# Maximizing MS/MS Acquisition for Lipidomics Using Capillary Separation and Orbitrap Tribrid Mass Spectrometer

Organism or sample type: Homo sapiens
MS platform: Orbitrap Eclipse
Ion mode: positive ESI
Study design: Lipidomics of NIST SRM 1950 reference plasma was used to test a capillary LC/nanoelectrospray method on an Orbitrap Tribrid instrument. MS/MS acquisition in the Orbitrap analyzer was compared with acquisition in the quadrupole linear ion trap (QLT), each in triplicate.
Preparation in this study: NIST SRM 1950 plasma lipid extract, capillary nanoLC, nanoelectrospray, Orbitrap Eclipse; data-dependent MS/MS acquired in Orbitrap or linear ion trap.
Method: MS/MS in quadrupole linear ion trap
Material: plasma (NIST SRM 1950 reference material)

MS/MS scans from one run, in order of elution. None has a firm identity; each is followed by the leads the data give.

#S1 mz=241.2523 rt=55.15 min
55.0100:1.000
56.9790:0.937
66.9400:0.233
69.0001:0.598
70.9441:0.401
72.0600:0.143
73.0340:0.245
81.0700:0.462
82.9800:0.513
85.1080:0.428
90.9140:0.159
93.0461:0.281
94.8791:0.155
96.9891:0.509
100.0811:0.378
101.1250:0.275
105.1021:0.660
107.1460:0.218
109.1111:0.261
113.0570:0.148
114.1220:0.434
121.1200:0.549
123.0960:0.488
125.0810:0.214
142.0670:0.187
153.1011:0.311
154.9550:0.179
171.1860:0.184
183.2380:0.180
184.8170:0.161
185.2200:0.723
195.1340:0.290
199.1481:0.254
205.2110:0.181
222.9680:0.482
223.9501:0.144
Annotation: No confident formula. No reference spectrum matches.

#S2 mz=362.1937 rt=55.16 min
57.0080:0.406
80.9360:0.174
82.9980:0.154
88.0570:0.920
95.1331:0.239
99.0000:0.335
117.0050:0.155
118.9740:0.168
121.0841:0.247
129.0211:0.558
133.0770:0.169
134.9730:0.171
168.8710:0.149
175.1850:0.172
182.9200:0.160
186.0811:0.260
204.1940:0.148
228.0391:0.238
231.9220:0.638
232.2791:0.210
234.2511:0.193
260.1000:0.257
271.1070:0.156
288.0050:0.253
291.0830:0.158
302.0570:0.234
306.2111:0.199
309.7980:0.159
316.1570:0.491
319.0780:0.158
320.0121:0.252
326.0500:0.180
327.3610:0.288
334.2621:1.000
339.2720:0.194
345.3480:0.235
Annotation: Ion formula probably C18H29NNaO5+. This ion alone may not settle the call.

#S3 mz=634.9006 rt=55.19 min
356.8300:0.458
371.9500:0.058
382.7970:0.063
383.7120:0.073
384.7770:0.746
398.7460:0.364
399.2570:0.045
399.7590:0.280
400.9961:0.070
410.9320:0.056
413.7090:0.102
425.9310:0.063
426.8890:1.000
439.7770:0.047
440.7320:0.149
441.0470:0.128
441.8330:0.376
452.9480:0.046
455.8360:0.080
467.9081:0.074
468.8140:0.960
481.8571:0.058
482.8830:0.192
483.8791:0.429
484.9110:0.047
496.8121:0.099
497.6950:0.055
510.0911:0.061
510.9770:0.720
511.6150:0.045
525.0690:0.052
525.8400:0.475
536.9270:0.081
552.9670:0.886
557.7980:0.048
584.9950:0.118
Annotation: Likely inorganic or metal-containing ion.

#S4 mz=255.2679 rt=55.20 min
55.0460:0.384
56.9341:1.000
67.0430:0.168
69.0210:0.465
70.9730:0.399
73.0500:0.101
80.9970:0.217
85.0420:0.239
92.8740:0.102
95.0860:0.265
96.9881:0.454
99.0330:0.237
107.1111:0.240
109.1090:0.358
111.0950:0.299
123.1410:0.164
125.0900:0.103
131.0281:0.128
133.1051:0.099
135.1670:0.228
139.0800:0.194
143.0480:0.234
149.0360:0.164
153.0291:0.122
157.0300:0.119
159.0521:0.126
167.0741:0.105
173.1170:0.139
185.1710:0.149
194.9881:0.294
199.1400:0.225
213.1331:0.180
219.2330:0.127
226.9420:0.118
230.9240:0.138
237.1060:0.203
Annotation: No confident formula. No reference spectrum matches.

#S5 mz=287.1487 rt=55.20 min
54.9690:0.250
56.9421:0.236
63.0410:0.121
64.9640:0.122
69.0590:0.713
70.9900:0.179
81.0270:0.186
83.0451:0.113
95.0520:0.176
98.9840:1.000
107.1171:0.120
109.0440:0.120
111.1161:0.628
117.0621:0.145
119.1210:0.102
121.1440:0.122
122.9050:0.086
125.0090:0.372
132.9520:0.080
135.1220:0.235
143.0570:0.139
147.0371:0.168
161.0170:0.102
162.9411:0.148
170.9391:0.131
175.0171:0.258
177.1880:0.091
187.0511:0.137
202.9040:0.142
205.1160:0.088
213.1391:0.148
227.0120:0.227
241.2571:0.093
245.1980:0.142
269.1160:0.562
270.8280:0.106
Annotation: Precursor loses C6H8O6 to 111.1161. No confident formula. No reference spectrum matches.

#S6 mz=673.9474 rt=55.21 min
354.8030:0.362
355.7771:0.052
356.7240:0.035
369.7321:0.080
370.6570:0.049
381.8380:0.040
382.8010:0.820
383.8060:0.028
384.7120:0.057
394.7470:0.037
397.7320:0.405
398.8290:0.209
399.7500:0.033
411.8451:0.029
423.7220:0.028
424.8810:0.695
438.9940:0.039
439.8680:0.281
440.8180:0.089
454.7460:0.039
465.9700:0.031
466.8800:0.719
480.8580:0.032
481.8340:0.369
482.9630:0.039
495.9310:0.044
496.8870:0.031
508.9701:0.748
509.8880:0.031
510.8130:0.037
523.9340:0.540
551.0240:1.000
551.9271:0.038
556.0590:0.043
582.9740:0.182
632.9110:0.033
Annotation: Likely inorganic or metal-containing ion.

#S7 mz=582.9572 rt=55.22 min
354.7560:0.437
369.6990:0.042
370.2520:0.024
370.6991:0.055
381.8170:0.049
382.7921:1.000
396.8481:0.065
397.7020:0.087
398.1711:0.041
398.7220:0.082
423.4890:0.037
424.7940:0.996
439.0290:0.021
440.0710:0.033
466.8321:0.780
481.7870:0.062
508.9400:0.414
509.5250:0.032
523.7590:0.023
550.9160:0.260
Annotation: Likely inorganic or metal-containing ion.

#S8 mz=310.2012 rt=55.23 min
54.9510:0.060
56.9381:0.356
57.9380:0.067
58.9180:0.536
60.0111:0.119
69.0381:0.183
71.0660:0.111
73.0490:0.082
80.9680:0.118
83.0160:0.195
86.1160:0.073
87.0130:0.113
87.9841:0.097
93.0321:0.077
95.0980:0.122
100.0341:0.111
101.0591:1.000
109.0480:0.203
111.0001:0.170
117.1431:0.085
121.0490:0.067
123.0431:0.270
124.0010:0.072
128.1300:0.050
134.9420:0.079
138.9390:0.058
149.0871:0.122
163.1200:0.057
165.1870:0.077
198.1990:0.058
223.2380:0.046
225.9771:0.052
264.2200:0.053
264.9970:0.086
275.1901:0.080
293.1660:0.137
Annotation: Fragment formulas: 123.0431 C7H7O2+, 101.0591 C5H9O2+. Composition C17H28NO4+; not identified further. Some main peaks are unassigned, so the spectrum may be mixed.
